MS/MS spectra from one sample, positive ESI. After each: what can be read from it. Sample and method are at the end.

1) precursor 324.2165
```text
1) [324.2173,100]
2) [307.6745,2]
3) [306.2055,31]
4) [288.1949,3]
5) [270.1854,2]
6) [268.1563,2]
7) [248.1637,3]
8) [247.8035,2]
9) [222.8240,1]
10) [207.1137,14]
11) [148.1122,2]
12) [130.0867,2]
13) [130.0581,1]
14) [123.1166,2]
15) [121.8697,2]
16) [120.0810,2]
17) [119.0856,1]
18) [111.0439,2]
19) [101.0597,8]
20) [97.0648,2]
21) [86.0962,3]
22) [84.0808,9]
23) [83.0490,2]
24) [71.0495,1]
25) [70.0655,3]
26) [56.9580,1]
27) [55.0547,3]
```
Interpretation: Tentative composition C18H30NO4+. Retention 2.0 min.
Annotated peaks: 55.0547 = C4H7+ | 70.0655 = C4H8N+ | 71.0495 = C4H7O+ | 83.0490 = C5H7O+ | 84.0808 = C5H10N+ | 86.0962 = C5H12N+ | 97.0648 = C6H9O+ | 101.0597 = C5H9O2+ | 111.0439 = C6H7O2+ | 119.0856 = C9H11+ | 120.0810 = C8H10N+ | 123.1166 = C9H15+ | 130.0867 = C6H12NO2+ loss of C12H18O2 | 148.1122 = C10H14N+ loss of C8H16O4 | 248.1637 = C15H22NO2+ loss of C3H8O2 | 270.1854 = C18H24NO+ loss of 3 H2O | 288.1949 = C18H26NO2+ loss of 2 H2O | 306.2055 = C18H28NO3+ loss of H2O | 324.2173 = C18H30NO4+ (precursor)

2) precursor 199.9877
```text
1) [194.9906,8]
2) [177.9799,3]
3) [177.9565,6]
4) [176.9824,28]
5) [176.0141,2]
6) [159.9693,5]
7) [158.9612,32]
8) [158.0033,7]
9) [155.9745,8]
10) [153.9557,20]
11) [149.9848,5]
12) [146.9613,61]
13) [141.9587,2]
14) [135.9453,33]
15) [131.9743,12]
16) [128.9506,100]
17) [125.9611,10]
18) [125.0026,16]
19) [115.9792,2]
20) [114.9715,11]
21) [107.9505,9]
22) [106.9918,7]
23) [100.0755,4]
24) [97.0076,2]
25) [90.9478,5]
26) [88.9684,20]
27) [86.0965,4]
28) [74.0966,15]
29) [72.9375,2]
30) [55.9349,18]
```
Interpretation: Reads as inorganic or metal-containing ion. Retention 1.9 min.

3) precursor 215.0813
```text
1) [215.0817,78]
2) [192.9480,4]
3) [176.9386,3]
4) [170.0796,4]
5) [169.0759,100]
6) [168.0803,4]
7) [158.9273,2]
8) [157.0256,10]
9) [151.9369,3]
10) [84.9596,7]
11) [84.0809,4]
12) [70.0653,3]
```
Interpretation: Tentative composition C12H11N2O2+. Retention 1.9 min.
Annotated peaks: 169.0759 = C11H9N2+ loss of CH2O2 | 215.0817 = C12H11N2O2+ (precursor)
Possible structures for C12H10N2O2 [M+H]+ (probability): 4,9-dihydro-3H-pyrido[3,4-b]indole-3-carboxylic acid, O=C(O)C1Cc2c([nH]c3ccccc23)C=N1, p=35% | other, p=65%

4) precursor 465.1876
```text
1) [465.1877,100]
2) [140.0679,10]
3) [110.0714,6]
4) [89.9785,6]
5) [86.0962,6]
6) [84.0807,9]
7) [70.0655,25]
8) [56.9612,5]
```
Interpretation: By mass alone: 86.0962 C5H12N+, 84.0807 C5H10N+, 70.0655 C4H8N+. Often a marker: 86.0962 (leucine or isoleucine immonium), 84.0807 (lysine or pipecolate immonium), 70.0655 (proline immonium); isomers are possible. Retention 2.0 min.

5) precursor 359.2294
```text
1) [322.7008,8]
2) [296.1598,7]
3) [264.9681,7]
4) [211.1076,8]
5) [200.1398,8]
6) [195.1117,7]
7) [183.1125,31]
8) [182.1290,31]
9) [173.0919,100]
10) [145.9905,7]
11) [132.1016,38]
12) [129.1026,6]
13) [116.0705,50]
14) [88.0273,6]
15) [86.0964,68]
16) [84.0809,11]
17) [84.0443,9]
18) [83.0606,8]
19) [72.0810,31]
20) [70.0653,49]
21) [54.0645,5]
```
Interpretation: Ion C16H31N4O5+, likely [M+H]+ of C16H30N4O5; structure open. A better scan would help confirm this. Retention 1.9 min.
Annotated peaks: 70.0653 = C4H8N+ | 72.0810 = C4H10N+ | 83.0606 = C4H7N2+ | 84.0443 = C4H6NO+ | 84.0809 = C5H10N+ | 86.0964 = C5H12N+ | 116.0705 = C5H10NO2+ | 129.1026 = C6H13N2O+ | 132.1016 = C6H14NO2+ | 173.0919 = C7H13N2O3+ loss of C9H18N2O2 | 182.1290 = C9H16N3O+ loss of C7H15NO4 | 183.1125 = C9H15N2O2+ loss of C7H16N2O3 | 195.1117 = C10H15N2O2+ loss of C6H16N2O3 | 200.1398 = C9H18N3O2+ loss of C7H13NO3 | 211.1076 = C10H15N2O3+ loss of C6H16N2O2 | 296.1598 = C14H22N3O4+ loss of C2H9NO
Possible structures for C16H30N4O5 [M+H]+ (probability): Gln-Val-Leu, CC(C)CC(NC(=O)C(NC(=O)C(N)CCC(N)=O)C(C)C)C(=O)O, p=13% | other, p=87%

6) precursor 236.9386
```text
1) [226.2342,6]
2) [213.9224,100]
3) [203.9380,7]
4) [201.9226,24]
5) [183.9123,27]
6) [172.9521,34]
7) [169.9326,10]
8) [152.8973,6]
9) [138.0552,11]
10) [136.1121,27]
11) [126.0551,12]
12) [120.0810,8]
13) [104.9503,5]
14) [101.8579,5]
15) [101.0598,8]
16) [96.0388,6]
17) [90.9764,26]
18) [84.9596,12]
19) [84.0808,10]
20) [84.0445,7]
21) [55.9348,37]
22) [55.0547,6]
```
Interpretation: Reads as inorganic or metal-containing ion. Retention 1.8 min.

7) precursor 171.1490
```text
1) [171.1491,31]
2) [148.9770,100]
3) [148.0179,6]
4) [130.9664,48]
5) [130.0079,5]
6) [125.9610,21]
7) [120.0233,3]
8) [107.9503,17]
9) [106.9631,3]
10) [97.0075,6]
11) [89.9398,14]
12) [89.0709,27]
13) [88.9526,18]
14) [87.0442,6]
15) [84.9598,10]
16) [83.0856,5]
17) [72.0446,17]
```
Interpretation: Tentative composition C9H19N2O+. Some main peaks are unassigned, so the spectrum may be mixed. Retention 1.9 min.

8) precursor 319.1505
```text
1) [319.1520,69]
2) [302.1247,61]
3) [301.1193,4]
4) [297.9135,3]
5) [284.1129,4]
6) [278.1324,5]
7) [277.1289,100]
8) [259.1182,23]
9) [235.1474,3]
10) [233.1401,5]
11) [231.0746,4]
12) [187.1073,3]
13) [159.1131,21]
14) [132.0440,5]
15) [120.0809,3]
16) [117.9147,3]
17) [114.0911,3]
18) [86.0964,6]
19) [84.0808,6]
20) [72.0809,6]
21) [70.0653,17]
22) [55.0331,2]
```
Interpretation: Tentative composition C14H19N6O3+. Retention 1.9 min.
Annotated peaks: 70.0653 = C4H8N+ | 72.0809 = C4H10N+ | 84.0808 = C5H10N+ | 86.0964 = C5H12N+ | 132.0440 = C8H6NO+ loss of C6H13N5O2 | 159.1131 = C7H15N2O2+ loss of C7H4N4O | 233.1401 = C12H17N4O+ loss of C2H2N2O2 | 259.1182 = C13H15N4O2+ loss of CH4N2O | 277.1289 = C13H17N4O3+ loss of CH2N2 | 284.1129 = C14H14N5O2+ loss of H2O + NH3 | 302.1247 = C14H16N5O3+ loss of NH3 | 319.1520 = C14H19N6O3+ (precursor)

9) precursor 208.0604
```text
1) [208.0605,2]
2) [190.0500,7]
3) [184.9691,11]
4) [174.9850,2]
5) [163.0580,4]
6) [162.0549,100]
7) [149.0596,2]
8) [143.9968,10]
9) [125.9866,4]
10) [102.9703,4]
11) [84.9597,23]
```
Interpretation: Ion C10H10NO4+, likely [M+H]+ of C10H9NO4; structure open. Retention 1.7 min.
Annotated peaks: 162.0549 = C9H8NO2+ loss of CH2O2 | 190.0500 = C10H8NO3+ loss of H2O | 208.0605 = C10H10NO4+ (precursor)

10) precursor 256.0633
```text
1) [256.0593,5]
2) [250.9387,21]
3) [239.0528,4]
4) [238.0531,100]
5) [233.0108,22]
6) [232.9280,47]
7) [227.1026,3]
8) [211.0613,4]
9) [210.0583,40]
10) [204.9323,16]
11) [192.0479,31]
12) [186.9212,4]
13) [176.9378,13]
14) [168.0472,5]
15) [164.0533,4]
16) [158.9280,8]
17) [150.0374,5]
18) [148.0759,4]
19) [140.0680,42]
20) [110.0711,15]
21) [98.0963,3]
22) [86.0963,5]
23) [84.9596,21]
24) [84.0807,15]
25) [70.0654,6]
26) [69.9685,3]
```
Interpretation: Tentative composition C11H14NO4S+. The call may need more than this one scan. Some main peaks are unassigned, so the spectrum may be mixed. Retention 1.7 min.

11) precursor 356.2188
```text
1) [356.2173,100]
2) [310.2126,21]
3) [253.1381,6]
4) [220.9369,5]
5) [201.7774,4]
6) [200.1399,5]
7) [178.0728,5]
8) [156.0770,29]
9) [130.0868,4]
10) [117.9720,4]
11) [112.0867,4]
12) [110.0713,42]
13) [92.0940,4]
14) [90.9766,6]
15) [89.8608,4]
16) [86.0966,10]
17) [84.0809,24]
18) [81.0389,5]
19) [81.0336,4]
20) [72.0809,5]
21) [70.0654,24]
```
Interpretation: Ion C17H30N3O5+, likely [M+H]+ of C17H29N3O5; structure open. A better scan would help confirm this. Retention 2.0 min.
Annotated peaks: 70.0654 = C4H8N+ | 72.0809 = C4H10N+ | 81.0336 = C5H5O+ | 84.0809 = C5H10N+ | 86.0966 = C5H12N+ | 110.0713 = C5H8N3+ | 112.0867 = C5H10N3+ | 130.0868 = C6H12NO2+ | 156.0770 = C6H10N3O2+ | 178.0728 = C9H10N2O2+• | 200.1399 = C9H18N3O2+ loss of C8H12O3 | 310.2126 = C16H28N3O3+ loss of CH2O2 | 356.2173 = C17H30N3O5+ (precursor)

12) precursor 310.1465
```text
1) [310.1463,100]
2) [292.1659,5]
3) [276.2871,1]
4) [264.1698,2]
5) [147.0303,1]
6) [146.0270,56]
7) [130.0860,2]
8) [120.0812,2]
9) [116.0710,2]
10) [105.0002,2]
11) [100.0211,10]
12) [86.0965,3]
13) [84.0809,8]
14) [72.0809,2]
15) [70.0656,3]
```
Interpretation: Tentative formulas, best first: C16H24NO3S+, score 0.85. Top candidate: [M+H]+ of C16H23NO3S. Under C16H24NO3S+: fragments: 146.0270 C5H8NO2S+, 100.0211 C4H6NS+, 86.0965 C5H12N+, 84.0809 C5H10N+, 70.0656 C4H8N+. Retention 1.9 min.

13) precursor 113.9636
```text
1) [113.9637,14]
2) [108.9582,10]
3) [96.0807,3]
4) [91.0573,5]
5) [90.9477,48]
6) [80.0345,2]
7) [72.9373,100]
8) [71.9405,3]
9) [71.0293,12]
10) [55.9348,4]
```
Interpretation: Likely iron adduct ion: FeC2H4NO+. Retention 1.8 min.

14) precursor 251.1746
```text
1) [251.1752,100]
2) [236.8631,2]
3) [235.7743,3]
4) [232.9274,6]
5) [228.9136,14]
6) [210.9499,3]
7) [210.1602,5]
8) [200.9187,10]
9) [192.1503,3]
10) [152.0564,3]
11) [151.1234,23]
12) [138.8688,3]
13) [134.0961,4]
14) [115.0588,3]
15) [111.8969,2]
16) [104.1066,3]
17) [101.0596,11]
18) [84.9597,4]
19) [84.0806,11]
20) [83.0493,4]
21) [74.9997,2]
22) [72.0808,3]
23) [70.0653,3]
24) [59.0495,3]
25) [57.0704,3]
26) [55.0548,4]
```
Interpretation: Tentative composition C14H23N2O2+. A better scan would help confirm this. Retention 2.0 min.
Annotated peaks: 55.0548 = C4H7+ loss of C10H16N2O2 | 57.0704 = C4H9+ loss of C10H14N2O2 | 59.0495 = C3H7O+ loss of C11H16N2O | 70.0653 = C4H8N+ loss of C10H15NO2 | 72.0808 = C4H10N+ loss of C10H13NO2 | 83.0493 = C5H7O+ loss of C9H16N2O | 84.0806 = C5H10N+ loss of C9H13NO2 | 101.0596 = C5H9O2+ loss of C9H14N2 | 104.1066 = C5H14NO+ loss of C9H9NO | 134.0961 = C9H12N+ loss of C5H11NO2 | 151.1234 = C9H15N2+ loss of C5H8O2 | 192.1503 = C13H20O+• | 251.1752 = C14H23N2O2+ (precursor)

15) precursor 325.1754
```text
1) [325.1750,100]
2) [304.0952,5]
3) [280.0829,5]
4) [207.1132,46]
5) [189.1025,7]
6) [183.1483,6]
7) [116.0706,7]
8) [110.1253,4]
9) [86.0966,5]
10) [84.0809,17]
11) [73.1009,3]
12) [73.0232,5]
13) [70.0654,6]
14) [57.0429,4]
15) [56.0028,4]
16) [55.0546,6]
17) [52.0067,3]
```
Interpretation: Tentative composition C16H25N2O5+. Retention 1.9 min.
Annotated peaks: 55.0546 = C4H7+ | 70.0654 = C4H8N+ | 73.1009 = C5H13+ | 84.0809 = C5H10N+ | 86.0966 = C5H12N+ | 116.0706 = C5H10NO2+ | 183.1483 = C10H19N2O+ loss of C6H6O4 | 189.1025 = C11H13N2O+ loss of C5H12O4 | 207.1132 = C11H15N2O2+ loss of C5H10O3 | 325.1750 = C16H25N2O5+ (precursor)

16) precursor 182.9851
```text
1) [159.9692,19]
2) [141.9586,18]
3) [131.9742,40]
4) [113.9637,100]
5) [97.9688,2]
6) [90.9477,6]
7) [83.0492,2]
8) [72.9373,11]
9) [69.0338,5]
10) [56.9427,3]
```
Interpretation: Reads as inorganic or metal-containing ion. Retention 1.9 min.

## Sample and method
Organism: Mus musculus
Instrument: Q Exactive
Preparation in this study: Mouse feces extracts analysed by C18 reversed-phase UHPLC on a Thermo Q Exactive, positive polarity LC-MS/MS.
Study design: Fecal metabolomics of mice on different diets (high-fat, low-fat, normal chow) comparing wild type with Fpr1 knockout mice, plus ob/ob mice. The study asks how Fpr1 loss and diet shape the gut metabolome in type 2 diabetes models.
Material: feces
Genotype: wild type
Medium: normal chow diet
Study: SEED - Fpr1
